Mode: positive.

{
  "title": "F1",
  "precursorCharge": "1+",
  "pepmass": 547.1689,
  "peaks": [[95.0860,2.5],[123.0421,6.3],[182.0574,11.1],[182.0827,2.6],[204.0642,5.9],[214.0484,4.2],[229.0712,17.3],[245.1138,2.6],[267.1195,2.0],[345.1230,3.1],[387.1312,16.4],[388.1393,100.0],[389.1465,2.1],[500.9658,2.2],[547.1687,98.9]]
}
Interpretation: Tentative formulas, best first: C27H28N2NaO9+, score 0.14. Retention time: 13.7 min.

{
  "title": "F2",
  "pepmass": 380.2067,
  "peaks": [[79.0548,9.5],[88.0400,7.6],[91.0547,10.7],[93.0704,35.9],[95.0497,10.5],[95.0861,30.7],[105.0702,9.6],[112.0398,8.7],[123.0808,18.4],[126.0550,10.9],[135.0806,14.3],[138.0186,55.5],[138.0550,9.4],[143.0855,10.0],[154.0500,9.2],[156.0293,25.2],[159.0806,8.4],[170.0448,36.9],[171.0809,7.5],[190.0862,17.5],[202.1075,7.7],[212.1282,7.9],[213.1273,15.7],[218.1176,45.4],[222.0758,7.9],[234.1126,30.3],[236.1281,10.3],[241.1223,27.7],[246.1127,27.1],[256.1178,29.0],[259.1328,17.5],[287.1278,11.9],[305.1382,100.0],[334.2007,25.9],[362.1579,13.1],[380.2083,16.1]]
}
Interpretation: Tentatively Homoharzianic acid, CCCC=CC=CC(O)=C1C(=O)C(CC(O)(C(=O)O)C(C)CC)N(C)C1=O (C20H29NO6, [M+H]+). (p = 0.55). Retention time: 13.7 min.
Fragment ions: 79.0548 = C6H7+; 88.0400 = C3H6NO2+; 91.0547 = C7H7+; 93.0704 = C7H9+; 95.0497 = C6H7O+; 95.0861 = C7H11+; 105.0702 = C8H9+; 112.0398 = C5H6NO2+; 123.0808 = C8H11O+; 126.0550 = C6H8NO2+; 135.0806 = C9H11O+; 138.0186 = C6H4NO3+; 138.0550 = C7H8NO2+; 143.0855 = C11H11+; 154.0500 = C7H8NO3+; 156.0293 = C6H6NO4+; 159.0806 = C11H11O+; 170.0448 = C7H8NO4+; 171.0809 = C12H11O+; 190.0862 = C11H12NO2+ (loss of C9H18O4); 202.1075 = C9H16NO4+ (loss of C11H14O2); 212.1282 = C11H18NO3+ (loss of C9H12O3); 213.1273 = C15H17O+ (loss of C5H13NO5); 218.1176 = C13H16NO2+ (loss of C7H14O4); 222.0758 = C11H12NO4+ (loss of C9H18O2); 234.1126 = C13H16NO3+ (loss of C7H14O3); 236.1281 = C13H18NO3+ (loss of C7H12O3); 246.1127 = C14H16NO3+ (loss of C6H14O3); 256.1178 = C12H18NO5+ (loss of C8H12O); 259.1328 = C16H19O3+ (loss of C4H11NO3); 287.1278 = C17H19O4+ (loss of C3H11NO2); 305.1382 = C17H21O5+ (loss of C3H9NO); 380.2083 = C20H30NO6+ (precursor)
Ranked candidates for C20H29NO6 [M+H]+: Homoharzianic acid, CCCC=CC=CC(O)=C1C(=O)C(CC(O)(C(=O)O)C(C)CC)N(C)C1=O: 0.55; not listed: 0.45

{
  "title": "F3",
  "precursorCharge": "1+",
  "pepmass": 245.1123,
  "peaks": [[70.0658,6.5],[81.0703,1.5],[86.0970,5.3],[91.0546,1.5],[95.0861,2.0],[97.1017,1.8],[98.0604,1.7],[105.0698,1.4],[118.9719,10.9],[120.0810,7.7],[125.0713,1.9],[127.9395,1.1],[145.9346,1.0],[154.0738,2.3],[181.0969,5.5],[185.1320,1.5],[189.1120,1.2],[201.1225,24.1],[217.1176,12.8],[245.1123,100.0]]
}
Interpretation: Mass differences fit CO to 217.1176, CO2 to 201.1225, CH2O2 + H2O to 181.0969. By mass alone: 125.0713 C6H9N2O+, 120.0810 C8H10N+, 105.0698 C8H9+, 98.0604 C5H8NO+, 91.0546 C7H7+, 86.0970 C5H12N+, 81.0703 C6H9+, 70.0658 C4H8N+. Often a marker: 120.0810 (phenylalanine immonium), 86.0970 (leucine or isoleucine immonium), 70.0658 (proline immonium); isomers are possible. Retention time: 13.7 min.

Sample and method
Organism or sample type: Streptomyces pratensis
Instrument: Q Exactive
Genotype: wild type
Medium: SY
Extract: PBS
Study: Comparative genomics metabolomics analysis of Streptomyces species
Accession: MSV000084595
